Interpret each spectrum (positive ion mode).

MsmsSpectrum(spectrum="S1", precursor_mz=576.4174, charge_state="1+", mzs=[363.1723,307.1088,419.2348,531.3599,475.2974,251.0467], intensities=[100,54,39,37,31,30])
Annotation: Mass differences fit C2H7N to 531.3599. Ranked ion formulas (unconfirmed): C34H59NO4P+ (100% of fragment height). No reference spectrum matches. Retention time: 6.4 min.

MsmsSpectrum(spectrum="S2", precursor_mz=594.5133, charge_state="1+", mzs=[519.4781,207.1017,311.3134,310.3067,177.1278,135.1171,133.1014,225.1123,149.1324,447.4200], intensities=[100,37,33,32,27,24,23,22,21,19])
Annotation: Ion formula probably C36H68NO5+. This spectrum alone may not be enough to confirm it. Retention time: 6.8 min.
Assigned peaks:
133.1014: C10H13+
135.1171: C10H15+
149.1324: C11H17+
177.1278: C12H17O+
207.1017: C12H15O3+
225.1123: C12H17O4+
447.4200: C30H55O2+
519.4781: C34H63O3+ (C2H5NO2 lost)

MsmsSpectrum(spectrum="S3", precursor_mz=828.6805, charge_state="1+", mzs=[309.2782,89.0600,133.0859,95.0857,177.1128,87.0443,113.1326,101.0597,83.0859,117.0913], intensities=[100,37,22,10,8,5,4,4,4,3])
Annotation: Ion formula probably C44H94NO12+. A better scan would help confirm this. Retention time: 6.7 min.
Assigned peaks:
87.0443: C4H7O2+
95.0857: C7H11+
113.1326: C8H17+
309.2782: C20H37O2+

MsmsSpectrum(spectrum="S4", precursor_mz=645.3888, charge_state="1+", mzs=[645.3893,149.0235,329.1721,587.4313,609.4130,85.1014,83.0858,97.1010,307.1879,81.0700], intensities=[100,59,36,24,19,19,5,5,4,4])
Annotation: Mass differences fit HCl to 609.4130. Fragments with one fitting formula: 97.1010 C7H13+, 85.1014 C6H13+, 83.0858 C6H11+, 81.0700 C6H9+. No confident formula. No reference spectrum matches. Retention time: 6.4 min.

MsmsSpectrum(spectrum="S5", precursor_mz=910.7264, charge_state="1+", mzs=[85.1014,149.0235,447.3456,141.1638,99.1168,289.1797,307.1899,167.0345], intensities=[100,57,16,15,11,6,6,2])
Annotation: Fragments with one fitting formula: 141.1638 C10H21+, 99.1168 C7H15+, 85.1014 C6H13+. No confident formula. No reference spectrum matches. Retention time: 6.4 min.

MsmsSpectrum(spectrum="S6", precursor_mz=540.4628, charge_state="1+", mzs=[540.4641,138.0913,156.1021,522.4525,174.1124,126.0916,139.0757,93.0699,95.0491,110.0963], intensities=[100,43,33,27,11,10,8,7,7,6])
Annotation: Probably Cer 32:2;O4, C32H61NO5, as [M+H]+. Retention time: 6.4 min.
Assigned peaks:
93.0699: C7H9+
95.0491: C6H7O+
110.0963: C7H12N+
126.0916: C7H12NO+
138.0913: C8H12NO+
139.0757: C8H11O2+
156.1021: C8H14NO2+
174.1124: C8H16NO3+
522.4525: C32H60NO4+ (H2O lost)
540.4641: precursor

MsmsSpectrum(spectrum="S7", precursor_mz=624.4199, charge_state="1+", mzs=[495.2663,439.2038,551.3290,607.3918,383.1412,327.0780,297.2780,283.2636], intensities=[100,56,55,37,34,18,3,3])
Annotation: Ion formula probably C38H59NO4P+. Retention time: 6.9 min.
Assigned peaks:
327.0780: C18H16O4P+
383.1412: C22H24O4P+
439.2038: C26H32O4P+
495.2663: C30H40O4P+
551.3290: C34H48O4P+ (C4H11N lost)
607.3918: C38H56O4P+ (NH3 lost)
Possible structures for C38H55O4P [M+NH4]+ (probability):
CC(C)(C)c1ccc(OP(=O)(Oc2ccc(C(C)(C)C)cc2C(C)(C)C)Oc2ccc(C(C)(C)C)cc2C(C)(C)C)cc1 (in silico), p=0.15
not listed, p=0.85

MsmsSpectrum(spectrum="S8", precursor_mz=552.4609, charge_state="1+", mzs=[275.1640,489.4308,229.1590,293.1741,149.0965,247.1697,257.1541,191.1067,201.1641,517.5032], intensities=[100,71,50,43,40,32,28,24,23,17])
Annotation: Ranked ion formulas (unconfirmed): C33H62NO5+ (88% of fragment height). If right, neutral C33H58O5, [M+NH4]+. Assuming C33H62NO5+: assigned ions: 489.4308 C32H57O3+, 293.1741 C17H25O4+, 275.1640 C17H23O3+, 257.1541 C17H21O2+, 247.1697 C16H23O2+, 229.1590 C16H21O+, 201.1641 C15H21+, 191.1067 C12H15O2+, 149.0965 C10H13O+. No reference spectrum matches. Retention time: 6.7 min.

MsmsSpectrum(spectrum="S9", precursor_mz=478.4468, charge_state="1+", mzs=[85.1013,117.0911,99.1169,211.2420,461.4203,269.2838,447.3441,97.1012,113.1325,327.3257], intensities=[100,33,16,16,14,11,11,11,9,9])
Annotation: Ion C27H60NO5+, likely [M+NH4]+ of C27H56O5; structure open. A better scan would help confirm this. Retention time: 6.5 min.
Assigned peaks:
85.1013: C6H13+
97.1012: C7H13+
99.1169: C7H15+
113.1325: C8H17+
117.0911: C6H13O2+
211.2420: C15H31+
461.4203: C27H57O5+ (NH3 lost)

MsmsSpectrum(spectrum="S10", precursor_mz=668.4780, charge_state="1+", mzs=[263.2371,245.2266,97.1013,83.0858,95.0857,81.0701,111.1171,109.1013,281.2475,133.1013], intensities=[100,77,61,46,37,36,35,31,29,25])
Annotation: Fragments with one fitting formula: 133.1013 C10H13+, 111.1171 C8H15+, 109.1013 C8H13+, 97.1013 C7H13+, 95.0857 C7H11+, 83.0858 C6H11+, 81.0701 C6H9+. No confident formula. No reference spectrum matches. Retention time: 6.6 min.

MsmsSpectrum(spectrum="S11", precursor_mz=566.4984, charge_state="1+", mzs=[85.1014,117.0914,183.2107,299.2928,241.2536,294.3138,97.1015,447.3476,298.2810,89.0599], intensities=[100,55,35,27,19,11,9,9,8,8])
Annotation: Ion C31H68NO7+, likely [M+NH4]+ of C31H64O7; structure open. Retention time: 6.4 min.
Assigned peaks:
85.1014: C6H13+
97.1015: C7H13+
117.0914: C6H13O2+
183.2107: C13H27+
241.2536: C16H33O+

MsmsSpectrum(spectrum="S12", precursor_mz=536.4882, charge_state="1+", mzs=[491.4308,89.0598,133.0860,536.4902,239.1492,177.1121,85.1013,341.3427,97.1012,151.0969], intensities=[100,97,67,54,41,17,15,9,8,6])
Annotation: Ion C30H66NO6+, likely [M+NH4]+ of C30H62O6; structure open. Retention time: 6.3 min.
Assigned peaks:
85.1013: C6H13+
97.1012: C7H13+
151.0969: C6H15O4+
239.1492: C10H23O6+
491.4308: C28H59O6+ (C2H7N lost)
536.4902: precursor
Possible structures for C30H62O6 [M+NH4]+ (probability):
CCCCCCCCCCCCCCCCCCCCOCCOCCOCCOCCOCCO (in silico), p=0.15
not listed, p=0.85

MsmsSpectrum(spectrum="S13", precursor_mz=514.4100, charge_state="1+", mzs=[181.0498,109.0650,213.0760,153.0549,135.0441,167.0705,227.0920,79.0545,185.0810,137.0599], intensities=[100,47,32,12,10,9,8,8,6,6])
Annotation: Ion C29H56NO6+, likely [M+NH4]+ of C29H52O6; structure open. Retention time: 6.6 min.
Assigned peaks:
79.0545: C6H7+
109.0650: C7H9O+
135.0441: C8H7O2+
137.0599: C8H9O2+
153.0549: C8H9O3+
167.0705: C9H11O3+
181.0498: C9H9O4+
185.0810: C9H13O4+
213.0760: C10H13O5+
227.0920: C11H15O5+

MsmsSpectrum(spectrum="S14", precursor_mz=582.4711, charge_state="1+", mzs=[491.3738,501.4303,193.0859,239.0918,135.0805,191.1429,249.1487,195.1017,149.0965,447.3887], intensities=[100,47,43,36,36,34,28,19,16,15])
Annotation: Fragments with one fitting formula: 149.0965 C10H13O+. No confident formula. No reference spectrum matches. Retention time: 6.7 min.

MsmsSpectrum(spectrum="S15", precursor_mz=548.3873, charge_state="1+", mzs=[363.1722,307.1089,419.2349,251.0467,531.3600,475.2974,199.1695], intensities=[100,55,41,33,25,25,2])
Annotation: Ion C32H55NO4P+, likely [M+NH4]+ of C32H51O4P; structure open. Retention time: 6.4 min.
Assigned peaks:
251.0467: C12H12O4P+
307.1089: C16H20O4P+
363.1722: C20H28O4P+
419.2349: C24H36O4P+
475.2974: C28H44O4P+ (C4H11N lost)
531.3600: C32H52O4P+ (NH3 lost)
Possible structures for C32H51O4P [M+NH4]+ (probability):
CCCCOP(=O)(Oc1ccc(C(C)(C)C)cc1C(C)(C)C)Oc1ccc(C(C)(C)C)cc1C(C)(C)C (in silico), p=0.13
not listed, p=0.87

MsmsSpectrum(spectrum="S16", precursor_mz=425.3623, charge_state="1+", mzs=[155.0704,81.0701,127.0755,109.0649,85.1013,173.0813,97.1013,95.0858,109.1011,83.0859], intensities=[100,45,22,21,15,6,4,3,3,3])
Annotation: Likely DINCH, CC(C)CCCCCCOC(=O)C1CCCCC1C(=O)OCCCCCCC(C)C (C26H48O4, [M+H]+). Retention time: 6.7 min.
Assigned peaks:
81.0701: C6H9+
85.1013: C6H13+ from *CCCC(C)C
97.1013: C7H13+
109.0649: C7H9O+
127.0755: C7H11O2+
155.0704: C8H11O3+
173.0813: C8H13O4+
Possible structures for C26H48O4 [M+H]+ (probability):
DINCH, CC(C)CCCCCCOC(=O)C1CCCCC1C(=O)OCCCCCCC(C)C, p=0.81
dinonyl cyclohexane-1,2-dicarboxylate, CCCCCCCCCOC(=O)C1CCCCC1C(=O)OCCCCCCCCC, p=0.04
not listed, p=0.15

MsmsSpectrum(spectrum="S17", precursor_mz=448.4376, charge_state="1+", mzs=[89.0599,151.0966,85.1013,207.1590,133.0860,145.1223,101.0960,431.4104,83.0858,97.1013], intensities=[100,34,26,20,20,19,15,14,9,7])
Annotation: Ion C26H58NO4+, likely [M+NH4]+ of C26H54O4; structure open. Retention time: 6.7 min.
Assigned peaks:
83.0858: C6H11+
85.1013: C6H13+
97.1013: C7H13+
101.0960: C6H13O+
145.1223: C8H17O2+
151.0966: C6H15O4+
207.1590: C10H23O4+
431.4104: C26H55O4+ (NH3 lost)
Possible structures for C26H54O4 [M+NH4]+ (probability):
2-[2-(2-icosoxyethoxy)ethoxy]ethanol, CCCCCCCCCCCCCCCCCCCCOCCOCCOCCO, p=0.49
1-[2-[2-(2-decoxyethoxy)ethoxy]ethoxy]decane, CCCCCCCCCCOCCOCCOCCOCCCCCCCCCC, p=0.07
CC(C)CCCC(C)CCOCCOCCOCCOCCC(C)CCCC(C)C, p=0.05
CC(C)CCCC(C)CCCC(C)CCCC(C)CCOCCOCCOCCO, p=0.05
not listed, p=0.34

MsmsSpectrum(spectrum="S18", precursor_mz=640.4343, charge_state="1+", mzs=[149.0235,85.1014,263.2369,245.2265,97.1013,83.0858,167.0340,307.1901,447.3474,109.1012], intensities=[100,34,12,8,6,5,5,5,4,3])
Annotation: Ranked ion formulas (unconfirmed): C35H63NO7P+ (100% of fragment height); C42H58NO4+ (100% of fragment height). If right, neutral C35H62NO7P, [M+H]+. Assuming C35H63NO7P+: fragment formulas: 447.3474 C28H47O4+, 307.1901 C18H27O4+, 263.2369 C18H31O+, 245.2265 C18H29+, 167.0340 C8H7O4+, 149.0235 C8H5O3+, 97.1013 C7H13+, 85.1014 C6H13+, 83.0858 C6H11+. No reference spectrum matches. Retention time: 6.5 min.

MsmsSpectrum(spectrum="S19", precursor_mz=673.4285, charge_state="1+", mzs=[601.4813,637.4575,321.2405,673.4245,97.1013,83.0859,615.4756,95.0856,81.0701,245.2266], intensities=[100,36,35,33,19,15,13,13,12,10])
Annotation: Fragments with one fitting formula: 97.1013 C7H13+, 95.0856 C7H11+, 83.0859 C6H11+, 81.0701 C6H9+. No confident formula. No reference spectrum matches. Retention time: 6.6 min.

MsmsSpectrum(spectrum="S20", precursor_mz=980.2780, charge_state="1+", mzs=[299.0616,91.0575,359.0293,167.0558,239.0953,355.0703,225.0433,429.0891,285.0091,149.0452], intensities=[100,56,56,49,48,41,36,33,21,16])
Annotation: Reads as siloxane background ion. Retention time: 6.7 min.

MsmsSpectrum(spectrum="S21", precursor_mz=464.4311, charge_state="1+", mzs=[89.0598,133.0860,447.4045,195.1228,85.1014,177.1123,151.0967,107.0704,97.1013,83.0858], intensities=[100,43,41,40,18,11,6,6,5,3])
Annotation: Tentatively 2-[2-[2-(2-octadecoxyethoxy)ethoxy]ethoxy]ethanol, CCCCCCCCCCCCCCCCCCOCCOCCOCCOCCO or a related isomer (C26H54O5, [M+NH4]+). Retention time: 6.3 min.
Assigned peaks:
85.1014: C6H13+
97.1013: C7H13+
107.0704: C4H11O3+
151.0967: C6H15O4+
195.1228: C8H19O5+
447.4045: C26H55O5+ (NH3 lost)
Possible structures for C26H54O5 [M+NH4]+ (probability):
2-[2-[2-(2-octadecoxyethoxy)ethoxy]ethoxy]ethanol, CCCCCCCCCCCCCCCCCCOCCOCCOCCOCCO, p=0.69
not listed, p=0.31

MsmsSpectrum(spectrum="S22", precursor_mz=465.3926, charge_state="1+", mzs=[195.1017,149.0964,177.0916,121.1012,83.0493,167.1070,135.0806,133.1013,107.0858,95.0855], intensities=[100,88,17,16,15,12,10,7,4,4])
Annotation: Ion formula probably C29H53O4+. Retention time: 6.7 min.
Assigned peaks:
83.0493: C5H7O+
95.0855: C7H11+
107.0858: C8H11+
121.1012: C9H13+
133.1013: C10H13+
135.0806: C9H11O+
149.0964: C10H13O+
167.1070: C10H15O2+
177.0916: C11H13O2+
195.1017: C11H15O3+

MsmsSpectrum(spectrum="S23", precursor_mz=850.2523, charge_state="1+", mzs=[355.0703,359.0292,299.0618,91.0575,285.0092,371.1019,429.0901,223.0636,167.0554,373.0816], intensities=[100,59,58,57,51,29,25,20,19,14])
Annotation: Reads as siloxane background ion. Retention time: 6.7 min.

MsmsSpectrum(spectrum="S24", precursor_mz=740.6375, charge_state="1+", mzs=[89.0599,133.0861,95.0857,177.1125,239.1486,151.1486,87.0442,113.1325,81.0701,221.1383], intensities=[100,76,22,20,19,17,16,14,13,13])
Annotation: Fragments with one fitting formula: 151.1486 C11H19+, 113.1325 C8H17+, 95.0857 C7H11+, 89.0599 C4H9O2+, 87.0442 C4H7O2+, 81.0701 C6H9+. Possible markers: 89.0599 (polyethylene glycol unit). No confident formula. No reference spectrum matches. Retention time: 6.8 min.

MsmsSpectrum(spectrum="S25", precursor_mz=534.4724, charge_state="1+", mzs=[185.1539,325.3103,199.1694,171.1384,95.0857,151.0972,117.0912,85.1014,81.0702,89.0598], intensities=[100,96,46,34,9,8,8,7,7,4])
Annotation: Ranked ion formulas (unconfirmed): C30H64NO6+ (72% of fragment height). If right, neutral C30H60O6, [M+NH4]+. Assuming C30H64NO6+: fragments: 199.1694 C12H23O2+, 185.1539 C11H21O2+, 171.1384 C10H19O2+, 151.0972 C6H15O4+, 117.0912 C6H13O2+, 95.0857 C7H11+, 85.1014 C6H13+, 81.0702 C6H9+. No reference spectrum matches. Retention time: 6.6 min.

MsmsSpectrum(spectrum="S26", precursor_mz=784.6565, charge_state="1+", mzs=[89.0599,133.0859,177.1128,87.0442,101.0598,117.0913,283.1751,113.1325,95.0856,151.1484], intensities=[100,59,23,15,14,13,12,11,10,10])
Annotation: Ion C42H90NO11+, likely [M+NH4]+ of C42H86O11; structure open. Retention time: 6.7 min.
Assigned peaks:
87.0442: C4H7O2+
95.0856: C7H11+
101.0598: C5H9O2+
113.1325: C8H17+
117.0913: C6H13O2+
151.1484: C11H19+
283.1751: C12H27O7+

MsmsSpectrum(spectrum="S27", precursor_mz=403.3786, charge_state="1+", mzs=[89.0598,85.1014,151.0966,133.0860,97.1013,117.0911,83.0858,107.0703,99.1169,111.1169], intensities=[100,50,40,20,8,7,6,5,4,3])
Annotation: Tentatively 2-[2-(2-octadecoxyethoxy)ethoxy]ethanol, CCCCCCCCCCCCCCCCCCOCCOCCOCCO or a related isomer (C24H50O4, [M+H]+). Likely class: Organooxygen compounds. Retention time: 6.3 min.
Assigned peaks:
83.0858: C6H11+
85.1014: C6H13+
97.1013: C7H13+
99.1169: C7H15+
107.0703: C4H11O3+
117.0911: C6H13O2+
151.0966: C6H15O4+
Possible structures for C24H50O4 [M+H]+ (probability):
2-[2-(2-octadecoxyethoxy)ethoxy]ethanol, CCCCCCCCCCCCCCCCCCOCCOCCOCCO, p=0.59
CC(C)CCCCCCCCCCCCCCCOCCOCCOCCO (in silico), p=0.04
not listed, p=0.37

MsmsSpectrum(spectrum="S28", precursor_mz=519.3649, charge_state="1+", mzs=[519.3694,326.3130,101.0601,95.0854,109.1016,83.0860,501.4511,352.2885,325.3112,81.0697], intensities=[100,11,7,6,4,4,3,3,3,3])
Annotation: Ion C29H52NaO6+, likely [M+Na]+ of C29H52O6; structure open. Another ion of the same compound would help confirm this. Retention time: 6.6 min.
Assigned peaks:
81.0697: C6H9+
83.0860: C6H11+
95.0854: C7H11+
101.0601: C5H9O2+
109.1016: C8H13+
325.3112: C21H41O2+
519.3694: precursor

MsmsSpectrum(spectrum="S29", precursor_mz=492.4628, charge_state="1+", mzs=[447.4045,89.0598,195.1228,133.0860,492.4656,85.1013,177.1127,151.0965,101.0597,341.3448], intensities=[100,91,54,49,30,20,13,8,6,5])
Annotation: Tentatively 2-[2-[2-(2-icosoxyethoxy)ethoxy]ethoxy]ethanol, CCCCCCCCCCCCCCCCCCCCOCCOCCOCCOCCO or a related isomer (C28H58O5, [M+NH4]+). Retention time: 6.3 min.
Assigned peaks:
85.1013: C6H13+
101.0597: C5H9O2+
151.0965: C6H15O4+
195.1228: C8H19O5+
447.4045: C26H55O5+ (C2H7N lost)
492.4656: precursor
Possible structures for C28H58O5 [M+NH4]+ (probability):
2-[2-[2-(2-icosoxyethoxy)ethoxy]ethoxy]ethanol, CCCCCCCCCCCCCCCCCCCCOCCOCCOCCOCCO, p=0.52
CC(C)CCCC(C)CCCC(C)CCCC(C)CCOCCOCCOCCOCCO (in silico), p=0.03
not listed, p=0.45

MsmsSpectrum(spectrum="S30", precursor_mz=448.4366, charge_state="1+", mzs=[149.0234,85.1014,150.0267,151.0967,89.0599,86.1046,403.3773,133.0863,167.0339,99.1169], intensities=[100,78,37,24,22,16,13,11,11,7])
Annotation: Mass differences fit C2H7N to 403.3773. Fragments with one fitting formula: 133.0863 C6H13O3+, 99.1169 C7H15+, 89.0599 C4H9O2+, 85.1014 C6H13+. Possible markers: 89.0599 (polyethylene glycol unit). No confident formula. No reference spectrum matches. Retention time: 6.3 min.

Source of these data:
Organism or sample type: Amycolatopsis
Instrument: Q-Exactive
Study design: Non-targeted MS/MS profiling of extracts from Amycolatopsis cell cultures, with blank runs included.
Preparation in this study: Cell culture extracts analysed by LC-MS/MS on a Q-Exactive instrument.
Method: Q-Exactive LC-MS/MS
Material: cell culture extract
Dataset: Amycolatopsis Extracts
Tags: Amycolatopsis, LC-MS/MS, extracts
